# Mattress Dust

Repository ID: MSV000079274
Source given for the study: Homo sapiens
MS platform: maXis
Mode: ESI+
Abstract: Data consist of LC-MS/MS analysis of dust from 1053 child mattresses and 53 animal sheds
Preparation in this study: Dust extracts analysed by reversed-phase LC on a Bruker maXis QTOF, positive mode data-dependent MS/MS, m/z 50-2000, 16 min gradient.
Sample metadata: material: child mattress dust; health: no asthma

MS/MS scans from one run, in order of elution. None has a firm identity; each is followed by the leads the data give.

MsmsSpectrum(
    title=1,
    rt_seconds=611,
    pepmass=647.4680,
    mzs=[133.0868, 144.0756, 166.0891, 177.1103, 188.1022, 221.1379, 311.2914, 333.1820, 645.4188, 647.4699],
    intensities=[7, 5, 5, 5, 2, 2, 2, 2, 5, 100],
    ann=["C6H13O3+", "", "", "C8H17O4+", "", "C10H21O5+", "C20H39O2+", "", "", "C33H68NaO10+ precursor"]
)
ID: C33H68NaO10+; most likely C33H68O10 as [M+Na]+. No structure assigned. Estimated probability 0.74.
Candidates for C33H68O10 [M+Na]+, with the chance of each: CCCCCCCCCCCCCCCOCCOCCOCCOCCOCCOCCOCCOCCOCCO, p=39%; CCCCCCCCCCCCCOCCOCCOCCOCCOCCOCCOCCOCCOCCOCC, p=12%; CCCCCCCCCCCCOCC(C)OCC(C)OCC(C)OCCOCCOCCOCCOCCOCCO, p=5%; something else, p=44%

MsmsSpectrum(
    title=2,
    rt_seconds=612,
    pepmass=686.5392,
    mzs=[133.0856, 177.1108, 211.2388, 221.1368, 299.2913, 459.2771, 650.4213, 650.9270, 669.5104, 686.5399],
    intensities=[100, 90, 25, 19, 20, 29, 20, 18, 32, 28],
    ann=["C6H13O3+", "C8H17O4+", "", "C10H21O5+", "C19H39O2+", "C20H43O11+", "", "", "C35H73O11+ (loss of NH3)", "C35H76NO11+ precursor"]
)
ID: C35H76NO11+; most likely C35H72O11 as [M+NH4]+. No structure assigned. Estimated probability 0.81.
Candidates for C35H72O11 [M+NH4]+, with the chance of each: CCCCCCCCCCCCCCCOCCOCCOCCOCCOCCOCCOCCOCCOCCOCCO, p=45%; something else, p=55%

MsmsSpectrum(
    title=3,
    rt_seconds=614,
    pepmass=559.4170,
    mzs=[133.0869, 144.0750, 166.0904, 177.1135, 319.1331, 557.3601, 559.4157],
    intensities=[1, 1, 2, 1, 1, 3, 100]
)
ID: The ion is C29H60NaO8+. This ion alone may not settle the call.

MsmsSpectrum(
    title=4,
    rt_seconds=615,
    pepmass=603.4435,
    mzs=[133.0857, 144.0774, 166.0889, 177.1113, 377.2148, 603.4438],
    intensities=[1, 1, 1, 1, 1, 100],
    ann=["", "", "", "", "C16H34NaO8+", "C31H64NaO9+ precursor"]
)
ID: C31H64NaO9+; most likely C31H64O9 as [M+Na]+. No structure assigned. Estimated probability 0.78.
Candidates for C31H64O9 [M+Na]+, with the chance of each: CCCCCCCCCCCCCCCOCCOCCOCCOCCOCCOCCOCCOCCO, p=28%; CCCCCCCCCCCCCOCCOCCOCCOCCOCCOCCOCCOCCOCC, p=16%; CCCCCCCCCCCCOCC(C)OCC(C)OCC(C)OCCOCCOCCOCCOCCO, p=4%; something else, p=52%

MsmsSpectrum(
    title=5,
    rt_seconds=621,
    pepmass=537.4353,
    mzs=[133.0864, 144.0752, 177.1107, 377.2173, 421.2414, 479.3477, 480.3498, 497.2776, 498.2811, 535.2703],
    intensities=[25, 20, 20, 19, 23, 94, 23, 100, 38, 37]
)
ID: Ion formula probably C29H61O8+. This ion alone may not settle the call. Some main peaks are unassigned, so the spectrum may be mixed.

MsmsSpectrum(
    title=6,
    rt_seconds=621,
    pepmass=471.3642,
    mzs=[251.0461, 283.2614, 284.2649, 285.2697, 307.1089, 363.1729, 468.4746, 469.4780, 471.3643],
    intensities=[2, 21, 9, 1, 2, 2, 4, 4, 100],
    ann=["", "C18H35O2+ (loss of C7H17NaO4)", "", "", "", "", "", "", "C25H52NaO6+ precursor"]
)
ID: C25H52NaO6+; most likely C25H52O6 as [M+Na]+. No structure assigned. This ion alone may not settle the call. Estimated probability 0.71.

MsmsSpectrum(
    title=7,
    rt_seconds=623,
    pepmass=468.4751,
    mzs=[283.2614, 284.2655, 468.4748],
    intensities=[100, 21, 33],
    ann=["C18H35O2+ (loss of C12H27N)", "", "C30H62NO2+ precursor"]
)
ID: C30H62NO2+; most likely C30H62NO2 as [M]+. No structure assigned. Class: Fatty Acyls. Estimated probability 0.83.
Candidates for C30H62NO2 [M]+, with the chance of each: CCCCCCCCCCCCCCCC(=O)OCC[N+](C)(C)CCCCCCCCCC (in silico), p=12%; tributyl(2-hexadecanoyloxyethyl)azanium, CCCCCCCCCCCCCCCC(=O)OCC[N+](CCCC)(CCCC)CCCC, p=11%; something else, p=77%

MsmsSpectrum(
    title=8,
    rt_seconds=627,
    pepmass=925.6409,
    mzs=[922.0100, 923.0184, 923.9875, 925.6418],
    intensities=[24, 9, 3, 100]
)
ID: Ion formula probably C46H94NaO16+. This ion alone may not settle the call.

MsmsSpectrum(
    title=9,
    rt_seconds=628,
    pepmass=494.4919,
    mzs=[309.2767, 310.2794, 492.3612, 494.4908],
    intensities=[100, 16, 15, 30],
    ann=["C20H37O2+ (loss of C12H27N)", "", "", "C32H64NO2+ precursor"]
)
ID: C32H64NO2+; most likely C32H64NO2 as [M]+. No structure assigned. Class: Fatty Acyls. Estimated probability 0.84.
Candidates for C32H64NO2 [M]+, with the chance of each: CCCCCCCCC=CCCCCCCCC(=O)OCC[N+](C)(C)CCCCCCCCCC (in silico), p=14%; something else, p=86%

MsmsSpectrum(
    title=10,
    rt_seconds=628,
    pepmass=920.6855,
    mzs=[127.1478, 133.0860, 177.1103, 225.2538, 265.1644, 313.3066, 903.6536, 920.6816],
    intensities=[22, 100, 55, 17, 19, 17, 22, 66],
    ann=["C9H19+", "C6H13O3+", "C8H17O4+", "", "C12H25O6+", "C20H41O2+", "C46H95O16+ (loss of NH3)", "C46H98NO16+ precursor"]
)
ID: C46H98NO16+; most likely C46H94O16 as [M+NH4]+. No structure assigned. Estimated probability 0.79.
Candidates for C46H94O16 [M+NH4]+, with the chance of each: CCCCCCCCCCCCCCCCOCCOCCOCCOCCOCCOCCOCCOCCOCCOCCOCCOCCOCCOCCOCCO, p=22%; something else, p=78%

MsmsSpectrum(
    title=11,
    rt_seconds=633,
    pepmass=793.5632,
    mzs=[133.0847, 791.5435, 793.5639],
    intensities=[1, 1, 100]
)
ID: The ion is C40H82NaO13+. This ion alone may not settle the call.

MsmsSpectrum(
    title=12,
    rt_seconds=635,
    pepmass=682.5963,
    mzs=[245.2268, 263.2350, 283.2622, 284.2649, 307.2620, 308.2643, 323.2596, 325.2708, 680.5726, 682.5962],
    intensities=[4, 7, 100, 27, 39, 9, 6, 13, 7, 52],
    ann=["C18H29+", "C18H31O+", "C18H35O2+", "", "C20H35O2+", "", "C20H35O3+", "C20H37O3+", "", "C41H80NO6+ precursor"]
)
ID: Ion formula probably C41H80NO6+. Estimated probability 0.58.

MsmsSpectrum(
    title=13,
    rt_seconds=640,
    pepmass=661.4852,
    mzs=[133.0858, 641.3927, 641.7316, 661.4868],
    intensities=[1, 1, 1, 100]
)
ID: The ion is C34H70NaO10+. This ion alone may not settle the call.

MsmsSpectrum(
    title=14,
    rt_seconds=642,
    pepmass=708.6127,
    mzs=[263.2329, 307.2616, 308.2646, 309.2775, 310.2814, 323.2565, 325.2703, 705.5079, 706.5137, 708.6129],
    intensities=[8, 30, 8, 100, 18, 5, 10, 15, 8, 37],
    ann=["", "C20H35O2+", "", "C20H37O2+", "", "C20H35O3+", "C20H37O3+", "", "", "C43H82NO6+ precursor"]
)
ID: Ion formula probably C43H82NO6+. Estimated probability 0.56.

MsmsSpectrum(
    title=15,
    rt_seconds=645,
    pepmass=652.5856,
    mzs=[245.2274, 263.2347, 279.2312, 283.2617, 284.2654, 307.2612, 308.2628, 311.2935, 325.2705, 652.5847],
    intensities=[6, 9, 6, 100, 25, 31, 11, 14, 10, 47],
    ann=["C18H29+", "C18H31O+", "C18H31O2+", "C18H35O2+", "", "C20H35O2+", "", "C20H39O2+", "C20H37O3+", "C40H78NO5+ precursor"]
)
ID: C40H78NO5+; most likely C40H74O5 as [M+NH4]+. No structure assigned. Estimated probability 0.74.
Candidates for C40H74O5 [M+NH4]+, with the chance of each: CCCCCC=CCC=CCCCCCCCC(=O)OCCOCCOC(=O)CCCCCCCCCCCCCCCCC (in silico), p=16%; something else, p=84%

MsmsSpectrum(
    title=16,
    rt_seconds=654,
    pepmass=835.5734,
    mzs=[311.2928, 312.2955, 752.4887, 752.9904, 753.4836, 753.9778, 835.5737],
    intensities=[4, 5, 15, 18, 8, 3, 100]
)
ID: Ion formula probably C42H84NaO14+.

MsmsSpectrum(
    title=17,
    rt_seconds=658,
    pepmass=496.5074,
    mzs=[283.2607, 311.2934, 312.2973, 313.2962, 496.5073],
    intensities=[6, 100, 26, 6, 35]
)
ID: Tentative formulas, best first: C32H66NO2+ 0.68. Top candidate: [M+H]+ of C32H65NO2. If C32H66NO2+: assigned ions: 311.2934 C20H39O2+, 283.2607 C18H35O2+. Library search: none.

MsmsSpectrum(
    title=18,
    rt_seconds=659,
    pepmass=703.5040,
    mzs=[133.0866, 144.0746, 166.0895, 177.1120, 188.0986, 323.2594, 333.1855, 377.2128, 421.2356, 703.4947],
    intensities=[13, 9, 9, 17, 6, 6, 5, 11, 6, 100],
    ann=["C6H13O3+", "", "", "C8H17O4+", "", "C20H35O3+", "", "", "C18H38NaO9+", "C36H72NaO11+ precursor"]
)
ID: Ion formula probably C36H72NaO11+. This ion alone may not settle the call. Estimated probability 0.57.

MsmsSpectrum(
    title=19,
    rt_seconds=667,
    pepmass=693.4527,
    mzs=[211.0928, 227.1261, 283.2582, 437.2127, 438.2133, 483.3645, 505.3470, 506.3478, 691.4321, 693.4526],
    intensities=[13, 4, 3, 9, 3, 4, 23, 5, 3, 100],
    ann=["C9H16NaO4+", "", "", "C21H34NaO8+", "", "", "", "", "", "C37H66NaO10+ precursor"]
)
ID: Ion formula probably C37H66NaO10+.

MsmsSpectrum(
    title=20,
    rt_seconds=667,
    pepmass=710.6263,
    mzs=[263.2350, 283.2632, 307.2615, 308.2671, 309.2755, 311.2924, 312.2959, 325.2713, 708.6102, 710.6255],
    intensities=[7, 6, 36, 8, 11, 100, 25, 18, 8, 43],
    ann=["C18H31O+", "C18H35O2+", "C20H35O2+", "", "C20H37O2+", "C20H39O2+", "", "C20H37O3+", "", "C43H84NO6+ precursor"]
)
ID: Ion formula probably C43H84NO6+. Estimated probability 0.51.

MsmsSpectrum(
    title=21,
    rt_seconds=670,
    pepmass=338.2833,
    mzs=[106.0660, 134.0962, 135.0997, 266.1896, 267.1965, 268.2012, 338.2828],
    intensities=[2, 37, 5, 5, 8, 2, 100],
    ann=["C7H8N+", "C9H12N+", "", "C19H24N+ (loss of C5H12)", "", "", "C24H36N+ precursor"]
)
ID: Likely CC(C)(C)CC(C)(C)c1ccc(Nc2ccc(C(C)(C)C)cc2)cc1 (C24H35N, [M+H]+). Class: Benzene and substituted derivatives. Estimated probability 0.75.
Candidates for C24H35N [M+H]+, with the chance of each: CC(C)(C)CC(C)(C)c1ccc(Nc2ccc(C(C)(C)C)cc2)cc1, p=75%; something else, p=25%

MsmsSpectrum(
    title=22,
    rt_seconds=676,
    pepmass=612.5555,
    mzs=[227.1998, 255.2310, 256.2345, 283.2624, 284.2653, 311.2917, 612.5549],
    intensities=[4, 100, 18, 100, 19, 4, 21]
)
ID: Formula: undetermined. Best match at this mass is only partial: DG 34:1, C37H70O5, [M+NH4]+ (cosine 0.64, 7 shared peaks).

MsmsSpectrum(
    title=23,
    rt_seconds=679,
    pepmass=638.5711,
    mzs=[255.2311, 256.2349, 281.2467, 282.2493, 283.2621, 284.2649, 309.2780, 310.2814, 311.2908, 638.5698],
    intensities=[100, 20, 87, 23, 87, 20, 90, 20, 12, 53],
    ann=["C16H31O2+", "", "C18H33O2+", "", "C18H35O2+", "", "C20H37O2+", "", "C20H39O2+", "C39H76NO5+ precursor"]
)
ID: C39H76NO5+; most likely C39H76NO5 as [M]+. No structure assigned. Estimated probability 0.76.
Candidates for C39H76NO5 [M]+, with the chance of each: CCCCCCCCC=CCCCCCCCC(=O)OCC[N+](C)(CCO)CCOC(=O)CCCCCCCCCCCCC (in silico), p=15%; something else, p=85%

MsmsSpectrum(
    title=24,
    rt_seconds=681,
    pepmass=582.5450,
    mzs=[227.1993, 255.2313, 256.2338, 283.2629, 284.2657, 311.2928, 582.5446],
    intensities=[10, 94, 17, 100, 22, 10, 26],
    ann=["C14H27O2+", "C16H31O2+", "", "C18H35O2+", "", "C20H39O2+", "C36H72NO4+ precursor"]
)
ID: Ion formula probably C36H72NO4+. Class: Fatty Acyls. Estimated probability 0.82.

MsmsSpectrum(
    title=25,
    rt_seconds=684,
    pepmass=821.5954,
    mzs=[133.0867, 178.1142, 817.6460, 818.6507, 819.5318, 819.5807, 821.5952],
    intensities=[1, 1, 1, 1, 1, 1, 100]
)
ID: The ion is C42H86NaO13+. This ion alone may not settle the call.

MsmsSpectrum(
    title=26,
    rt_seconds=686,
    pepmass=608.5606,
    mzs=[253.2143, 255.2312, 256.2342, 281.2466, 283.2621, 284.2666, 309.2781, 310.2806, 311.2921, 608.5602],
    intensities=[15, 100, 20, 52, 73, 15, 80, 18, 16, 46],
    ann=["C16H29O2+", "C16H31O2+", "", "C18H33O2+", "C18H35O2+", "", "C20H37O2+", "", "C20H39O2+", "C38H74NO4+ precursor"]
)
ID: Ion formula probably C38H74NO4+. Estimated probability 0.76.
Candidates for C38H74NO4 [M]+, with the chance of each: CCCCCCCCC=CCCCCCCCC(=O)OCC[N+](C)(C)CCOC(=O)CCCCCCCCCCCCC (in silico), p=20%; something else, p=80%

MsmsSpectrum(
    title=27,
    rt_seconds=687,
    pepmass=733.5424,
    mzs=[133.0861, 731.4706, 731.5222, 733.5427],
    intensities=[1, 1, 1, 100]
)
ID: The ion is C38H78NaO11+. This ion alone may not settle the call.

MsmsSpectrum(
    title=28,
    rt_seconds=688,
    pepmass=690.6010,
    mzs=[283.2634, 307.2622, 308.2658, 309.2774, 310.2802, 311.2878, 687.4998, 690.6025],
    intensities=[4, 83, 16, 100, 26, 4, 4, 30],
    ann=["C18H35O2+", "C20H35O2+", "", "C20H37O2+", "", "", "", "C43H80NO5+ precursor"]
)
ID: C43H80NO5+; most likely C43H80NO5 as [M]+. No structure assigned. Estimated probability 0.75.
Candidates for C43H80NO5 [M]+, with the chance of each: CCCCCC=CCC=CCCCCCCCC(=O)OCC[N+](C)(CCO)CCOC(=O)CCCCCCCC=CCCCCCCCC, p=34%; something else, p=66%

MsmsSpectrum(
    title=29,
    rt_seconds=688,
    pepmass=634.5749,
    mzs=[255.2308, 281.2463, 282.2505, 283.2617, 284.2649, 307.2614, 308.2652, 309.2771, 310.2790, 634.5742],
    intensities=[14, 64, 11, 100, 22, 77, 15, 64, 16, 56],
    ann=["C16H31O2+", "C18H33O2+", "", "C18H35O2+", "", "C20H35O2+", "", "C20H37O2+", "", "C40H76NO4+ precursor"]
)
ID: Ion formula probably C40H76NO4+. Estimated probability 0.80.

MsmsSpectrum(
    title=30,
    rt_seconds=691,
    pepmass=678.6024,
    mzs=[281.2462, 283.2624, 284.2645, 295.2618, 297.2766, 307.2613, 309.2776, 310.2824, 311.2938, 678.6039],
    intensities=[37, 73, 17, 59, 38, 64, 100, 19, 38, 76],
    ann=["C18H33O2+", "C18H35O2+", "", "C19H35O2+", "C19H37O2+", "C20H35O2+", "C20H37O2+", "", "C20H39O2+", "C42H80NO5+ precursor"]
)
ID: Ion formula probably C42H80NO5+. Estimated probability 0.54.
Candidates for C42H79NO5 [M+H]+, with the chance of each: CCCCCCCCC=CCCCCCCCC(=O)OCCN(CCO)CCOC(=O)CCCCCCCC=CCCCCCCCC, p=20%; something else, p=80%

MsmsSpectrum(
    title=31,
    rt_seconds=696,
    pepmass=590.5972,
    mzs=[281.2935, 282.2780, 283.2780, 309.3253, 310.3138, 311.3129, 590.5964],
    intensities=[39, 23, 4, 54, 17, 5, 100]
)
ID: Tentative formulas, best first: C38H76N3O+ 0.63. Top candidate: [M+H]+ of C38H75N3O. If C38H76N3O+: fragment formulas: 310.3138 C20H40NO+, 309.3253 C20H41N2+, 282.2780 C18H36NO+, 281.2935 C18H37N2+. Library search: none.

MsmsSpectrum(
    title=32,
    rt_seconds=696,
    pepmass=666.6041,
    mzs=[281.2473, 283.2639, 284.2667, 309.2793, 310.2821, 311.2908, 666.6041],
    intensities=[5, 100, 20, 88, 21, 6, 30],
    ann=["C18H33O2+", "C18H35O2+", "", "C20H37O2+", "", "C20H39O2+", "C41H80NO5+ precursor"]
)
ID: C41H80NO5+; most likely C41H80NO5 as [M]+. No structure assigned. Estimated probability 0.88.
Candidates for C41H80NO5 [M]+, with the chance of each: CCCCCCCCC=CCCCCCCCC(=O)OCC[N+](C)(CCO)CCOC(=O)CCCCCCCCCCCCCCC (in silico), p=20%; something else, p=80%

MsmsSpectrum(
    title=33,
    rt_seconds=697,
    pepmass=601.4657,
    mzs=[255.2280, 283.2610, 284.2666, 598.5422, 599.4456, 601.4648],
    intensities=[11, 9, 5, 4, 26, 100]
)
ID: The ion is C32H66NaO8+. This ion alone may not settle the call.

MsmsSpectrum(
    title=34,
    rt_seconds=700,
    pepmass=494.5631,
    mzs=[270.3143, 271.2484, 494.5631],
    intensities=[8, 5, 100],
    ann=["C18H40N+", "", "C34H72N+ precursor"]
)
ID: Tentatively Dihexadecyldimethylammonium, CCCCCCCCCCCCCCCC[N+](C)(C)CCCCCCCCCCCCCCCC or a related isomer (C34H72N, [M]+). This scan alone may not settle the call. Estimated probability 0.54.
Candidates for C34H72N [M]+, with the chance of each: Dihexadecyldimethylammonium, CCCCCCCCCCCCCCCC[N+](C)(C)CCCCCCCCCCCCCCCC, p=54%; dimethyl-octadecyl-tetradecylazanium, CCCCCCCCCCCCCCCCCC[N+](C)(C)CCCCCCCCCCCCCC, p=4%; something else, p=42%
